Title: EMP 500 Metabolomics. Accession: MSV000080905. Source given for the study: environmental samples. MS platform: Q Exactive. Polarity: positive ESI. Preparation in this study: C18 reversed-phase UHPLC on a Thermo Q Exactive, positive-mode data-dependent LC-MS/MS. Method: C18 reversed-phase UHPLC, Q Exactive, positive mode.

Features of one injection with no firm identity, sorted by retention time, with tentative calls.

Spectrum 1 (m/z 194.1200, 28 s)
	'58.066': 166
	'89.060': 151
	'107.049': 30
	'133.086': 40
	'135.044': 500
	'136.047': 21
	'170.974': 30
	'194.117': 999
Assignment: Likely formula C11H15NO2 ([M+H]+, ion C11H16NO2+). Estimated probability 0.84.
Fragment ions: 58.066 C3H8N+; 107.049 C7H7O+ (loss of C4H9NO); 135.044 C8H7O2+ (loss of C3H9N); 194.117 C11H16NO2+ (precursor)
Possible structures for C11H15NO2 [M+H]+ (probability): Butyl 4-aminobenzoate, CCCCOC(=O)c1ccc(N)cc1, p=0.20; pentyl pyridine-4-carboxylate, CCCCCOC(=O)c1ccncc1, p=0.04; none of these, p=0.76

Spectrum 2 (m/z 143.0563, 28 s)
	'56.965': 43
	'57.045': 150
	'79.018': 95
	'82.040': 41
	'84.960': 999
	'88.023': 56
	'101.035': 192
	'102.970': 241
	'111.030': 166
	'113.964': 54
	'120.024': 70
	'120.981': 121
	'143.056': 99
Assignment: Mass differences fit CH4O to 111.030. Low-mass fragments fit 101.035 C3H5N2O2+, 57.045 C2H5N2+.

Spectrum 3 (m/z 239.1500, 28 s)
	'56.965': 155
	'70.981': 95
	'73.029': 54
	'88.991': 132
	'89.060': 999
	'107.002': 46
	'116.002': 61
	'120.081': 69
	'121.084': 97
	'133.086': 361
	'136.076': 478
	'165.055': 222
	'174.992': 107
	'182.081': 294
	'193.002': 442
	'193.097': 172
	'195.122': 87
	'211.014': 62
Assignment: Likely pentaethylene glycol, OCCOCCOCCOCCOCCO (C10H22O6, [M+H]+). Some main peaks are unassigned, so the spectrum may be mixed.

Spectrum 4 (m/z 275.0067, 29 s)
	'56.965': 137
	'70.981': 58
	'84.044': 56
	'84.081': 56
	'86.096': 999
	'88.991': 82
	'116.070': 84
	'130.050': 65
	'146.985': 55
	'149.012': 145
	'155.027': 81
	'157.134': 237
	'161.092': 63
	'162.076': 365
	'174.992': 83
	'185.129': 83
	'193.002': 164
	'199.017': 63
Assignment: Low-mass fragments fit 84.044 C4H6NO+.

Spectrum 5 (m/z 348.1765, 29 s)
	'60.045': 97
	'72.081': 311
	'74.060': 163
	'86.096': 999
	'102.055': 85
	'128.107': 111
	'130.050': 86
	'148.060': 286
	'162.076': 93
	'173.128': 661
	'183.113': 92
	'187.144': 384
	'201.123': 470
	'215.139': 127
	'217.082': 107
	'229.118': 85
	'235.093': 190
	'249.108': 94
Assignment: Likely formula C14H25N3O7 ([M+H]+, ion C14H26N3O7+). Estimated probability 0.97.
Fragment ions: 60.045 C2H6NO+; 72.081 C4H10N+; 74.060 C3H8NO+; 86.096 C5H12N+; 102.055 C4H8NO2+; 128.107 C7H14NO+; 130.050 C5H8NO3+; 148.060 C5H10NO4+; 162.076 C6H12NO4+; 173.128 C8H17N2O2+; 183.113 C9H15N2O2+; 187.144 C9H19N2O2+; 201.123 C9H17N2O3+; 215.139 C10H19N2O3+; 217.082 C8H13N2O5+; 229.118 C10H17N2O4+; 235.093 C8H15N2O6+; 249.108 C9H17N2O6+ (loss of C5H9NO)
Possible structures for C14H25N3O7 [M+H]+ (probability): Leu-Ser-Glu, CC(C)CC(N)C(=O)NC(CO)C(=O)NC(CCC(=O)O)C(=O)O, p=0.17; none of these, p=0.83

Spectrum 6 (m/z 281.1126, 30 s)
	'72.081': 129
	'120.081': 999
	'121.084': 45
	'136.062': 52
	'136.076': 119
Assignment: [M+H]+ of C13H16N2O5; a weak lead is H-phe-asp-oh, NC(Cc1ccccc1)C(=O)NC(CC(=O)O)C(=O)O or something close to it. This scan alone may not settle the call. Estimated probability 0.69.
Fragment ions: 72.081 C4H10N+; 120.081 C8H10N+; 136.076 C8H10NO+
Possible structures for C13H16N2O5 [M+H]+ (probability): H-phe-asp-oh, NC(Cc1ccccc1)C(=O)NC(CC(=O)O)C(=O)O, p=0.69; none of these, p=0.31

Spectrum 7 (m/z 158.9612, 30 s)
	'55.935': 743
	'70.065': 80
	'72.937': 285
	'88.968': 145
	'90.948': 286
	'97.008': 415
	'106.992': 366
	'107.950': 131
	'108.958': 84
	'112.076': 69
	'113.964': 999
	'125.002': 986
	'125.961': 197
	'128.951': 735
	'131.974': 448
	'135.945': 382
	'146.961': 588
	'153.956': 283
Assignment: Likely inorganic or metal-containing ion. Estimated probability 0.80.

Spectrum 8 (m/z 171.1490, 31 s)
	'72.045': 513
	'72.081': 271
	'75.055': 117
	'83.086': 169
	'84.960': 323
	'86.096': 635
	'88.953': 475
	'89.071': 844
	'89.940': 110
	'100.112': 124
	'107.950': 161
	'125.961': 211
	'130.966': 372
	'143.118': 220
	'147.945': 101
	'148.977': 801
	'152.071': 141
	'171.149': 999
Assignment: Likely formula C9H18N2O ([M+H]+, ion C9H19N2O+). Estimated probability 0.84.
Fragment ions: 72.045 C3H6NO+ (loss of C6H13N); 72.081 C4H10N+ (loss of C5H9NO); 75.055 C2H7N2O+ (loss of C7H12); 83.086 C6H11+ (loss of C3H8N2O); 86.096 C5H12N+ (loss of C4H7NO); 89.071 C3H9N2O+ (loss of C6H10); 100.112 C6H14N+ (loss of C3H5NO); 143.118 C7H15N2O+ (loss of C2H4); 171.149 C9H19N2O+ (precursor)

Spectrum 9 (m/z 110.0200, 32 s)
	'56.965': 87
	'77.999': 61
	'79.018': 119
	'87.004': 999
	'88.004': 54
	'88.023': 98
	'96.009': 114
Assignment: Probably not a sample metabolite as such: magnesium adduct ion, MgC2H4N3O+. This scan alone may not settle the call. Estimated probability 0.89.

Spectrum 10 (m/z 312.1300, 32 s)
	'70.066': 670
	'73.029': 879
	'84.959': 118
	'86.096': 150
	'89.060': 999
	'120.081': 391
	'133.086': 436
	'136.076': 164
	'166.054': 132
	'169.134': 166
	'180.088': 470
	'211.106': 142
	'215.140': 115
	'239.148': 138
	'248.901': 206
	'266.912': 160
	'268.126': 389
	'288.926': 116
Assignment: Likely formula C12H17N5O5 ([M+H]+, ion C12H18N5O5+). This scan alone may not settle the call. Estimated probability 0.90.
Fragment ions: 70.066 C4H8N+; 73.029 C3H5O2+; 86.096 C5H12N+; 89.060 C4H9O2+; 120.081 C8H10N+; 133.086 C6H13O3+; 136.076 C8H10NO+; 169.134 C9H17N2O+; 180.088 C7H10N5O+
Possible structures for C12H17N5O5 [M+H]+ (probability): N2,N2-Dimethylguanosine, CN(C)c1nc2c(ncn2C2OC(CO)C(O)C2O)c(=O)[nH]1, p=0.16; OCCNc1ncnc2c1ncn2C1OC(CO)C(O)C1O, p=0.03; none of these, p=0.81

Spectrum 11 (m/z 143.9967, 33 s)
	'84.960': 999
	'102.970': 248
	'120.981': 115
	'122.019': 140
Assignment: Likely inorganic or metal-containing ion. Estimated probability 0.80.

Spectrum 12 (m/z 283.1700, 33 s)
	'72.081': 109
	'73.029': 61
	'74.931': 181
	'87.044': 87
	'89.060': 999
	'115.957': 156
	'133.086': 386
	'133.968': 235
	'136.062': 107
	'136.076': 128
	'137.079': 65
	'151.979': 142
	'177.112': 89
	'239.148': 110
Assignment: Low-mass fragments fit 89.060 C4H9O2+, 87.044 C4H7O2+, 73.029 C3H5O2+, 72.081 C4H10N+. Commonly read as 89.060 (polyethylene glycol unit), though other structures fit.

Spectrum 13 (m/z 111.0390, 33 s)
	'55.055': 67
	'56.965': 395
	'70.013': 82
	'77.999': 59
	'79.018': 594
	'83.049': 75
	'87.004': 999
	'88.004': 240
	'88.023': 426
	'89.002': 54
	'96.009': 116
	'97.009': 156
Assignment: Unassigned.

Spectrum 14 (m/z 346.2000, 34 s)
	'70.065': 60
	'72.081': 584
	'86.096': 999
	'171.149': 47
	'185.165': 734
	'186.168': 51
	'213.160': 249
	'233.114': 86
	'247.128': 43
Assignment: Low-mass fragments fit 86.096 C5H12N+, 72.081 C4H10N+, 70.065 C4H8N+. Commonly read as 86.096 (leucine or isoleucine immonium), though other structures fit.

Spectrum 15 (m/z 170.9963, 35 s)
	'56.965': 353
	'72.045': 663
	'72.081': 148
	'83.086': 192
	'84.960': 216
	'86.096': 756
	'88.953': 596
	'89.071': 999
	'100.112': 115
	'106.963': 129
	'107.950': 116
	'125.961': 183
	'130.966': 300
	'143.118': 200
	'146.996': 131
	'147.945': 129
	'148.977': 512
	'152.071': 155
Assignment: Likely inorganic or metal-containing ion. This scan alone may not settle the call. Estimated probability 0.78.

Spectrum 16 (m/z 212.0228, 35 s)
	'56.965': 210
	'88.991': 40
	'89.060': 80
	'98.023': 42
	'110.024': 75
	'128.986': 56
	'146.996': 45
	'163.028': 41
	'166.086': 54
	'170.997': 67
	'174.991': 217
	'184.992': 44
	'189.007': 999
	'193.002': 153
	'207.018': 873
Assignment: Likely metal adduct ion. Estimated probability 0.71.

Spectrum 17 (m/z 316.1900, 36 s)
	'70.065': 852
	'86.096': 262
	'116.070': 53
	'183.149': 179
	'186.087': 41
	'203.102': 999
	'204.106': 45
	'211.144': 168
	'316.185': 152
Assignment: Low-mass fragments fit 116.070 C5H10NO2+, 86.096 C5H12N+, 70.065 C4H8N+. Commonly read as 86.096 (leucine or isoleucine immonium), 70.065 (proline immonium), though other structures fit.

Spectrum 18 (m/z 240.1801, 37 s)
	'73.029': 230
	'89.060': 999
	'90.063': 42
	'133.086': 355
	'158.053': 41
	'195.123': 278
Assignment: [M+NH4]+ of C10H22O5; best candidate, uncertain: 3,6,9,12-Tetraoxatetradecan-1-ol, CCOCCOCCOCCOCCO. Likely class: Organooxygen compounds. Estimated probability 0.54.
Fragment ions: 73.029 C3H5O2+; 89.060 C4H9O2+; 195.123 C8H19O5+ (loss of C2H7N)
Possible structures for C10H22O5 [M+NH4]+ (probability): 3,6,9,12-Tetraoxatetradecan-1-ol, CCOCCOCCOCCOCCO, p=0.54; none of these, p=0.46

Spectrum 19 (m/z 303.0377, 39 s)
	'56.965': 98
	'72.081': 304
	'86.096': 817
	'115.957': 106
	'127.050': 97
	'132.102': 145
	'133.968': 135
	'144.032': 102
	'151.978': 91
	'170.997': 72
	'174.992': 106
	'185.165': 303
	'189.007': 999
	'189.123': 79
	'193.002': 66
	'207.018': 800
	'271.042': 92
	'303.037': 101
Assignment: Likely metal adduct ion. This scan alone may not settle the call. Estimated probability 0.80.

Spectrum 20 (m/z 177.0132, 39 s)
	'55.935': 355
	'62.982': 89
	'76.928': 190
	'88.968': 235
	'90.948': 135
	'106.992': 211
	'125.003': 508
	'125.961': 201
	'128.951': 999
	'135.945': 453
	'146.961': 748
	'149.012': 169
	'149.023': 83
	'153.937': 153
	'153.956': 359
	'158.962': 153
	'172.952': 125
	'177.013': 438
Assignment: Likely inorganic or metal-containing ion. Estimated probability 0.80.

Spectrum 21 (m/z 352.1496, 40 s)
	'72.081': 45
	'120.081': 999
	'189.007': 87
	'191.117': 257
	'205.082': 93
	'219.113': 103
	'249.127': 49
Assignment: [M+H]+ of C16H21N3O6; a weak lead is Phe-Gly-Glu, NC(Cc1ccccc1)C(=O)NCC(=O)NC(CCC(=O)O)C(=O)O or something close to it. Estimated probability 0.57.
Fragment ions: 72.081 C4H10N+; 120.081 C8H10N+; 191.117 C11H15N2O+; 205.082 C7H13N2O5+; 219.113 C12H15N2O2+
Possible structures for C16H21N3O6 [M+H]+ (probability): Phe-Gly-Glu, NC(Cc1ccccc1)C(=O)NCC(=O)NC(CCC(=O)O)C(=O)O, p=0.57; none of these, p=0.43

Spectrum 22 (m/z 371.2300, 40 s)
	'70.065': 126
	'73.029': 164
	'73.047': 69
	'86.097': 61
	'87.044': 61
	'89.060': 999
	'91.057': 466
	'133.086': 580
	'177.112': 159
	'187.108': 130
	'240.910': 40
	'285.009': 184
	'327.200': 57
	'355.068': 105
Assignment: Low-mass fragments fit 89.060 C4H9O2+, 87.044 C4H7O2+, 86.097 C5H12N+, 73.029 C3H5O2+, 70.065 C4H8N+. Commonly read as 89.060 (polyethylene glycol unit), though other structures fit.

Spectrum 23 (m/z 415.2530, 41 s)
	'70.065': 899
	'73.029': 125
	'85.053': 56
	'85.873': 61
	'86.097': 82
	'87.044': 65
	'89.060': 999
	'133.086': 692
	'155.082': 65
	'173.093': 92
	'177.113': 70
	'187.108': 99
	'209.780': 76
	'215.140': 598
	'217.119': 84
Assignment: Low-mass fragments fit 89.060 C4H9O2+, 87.044 C4H7O2+, 86.097 C5H12N+, 73.029 C3H5O2+, 70.065 C4H8N+. Commonly read as 89.060 (polyethylene glycol unit), 70.065 (proline immonium), though other structures fit.

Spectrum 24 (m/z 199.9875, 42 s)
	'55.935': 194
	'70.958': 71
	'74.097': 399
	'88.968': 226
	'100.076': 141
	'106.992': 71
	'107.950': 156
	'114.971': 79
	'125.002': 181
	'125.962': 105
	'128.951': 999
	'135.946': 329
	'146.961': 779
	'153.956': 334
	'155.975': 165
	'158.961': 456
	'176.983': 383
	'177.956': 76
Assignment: Likely inorganic or metal-containing ion. Estimated probability 0.80.

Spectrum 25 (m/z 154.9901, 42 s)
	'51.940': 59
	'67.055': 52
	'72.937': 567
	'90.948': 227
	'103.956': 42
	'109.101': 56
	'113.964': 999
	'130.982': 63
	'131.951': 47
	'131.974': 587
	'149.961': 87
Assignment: Likely inorganic or metal-containing ion. Estimated probability 0.80.
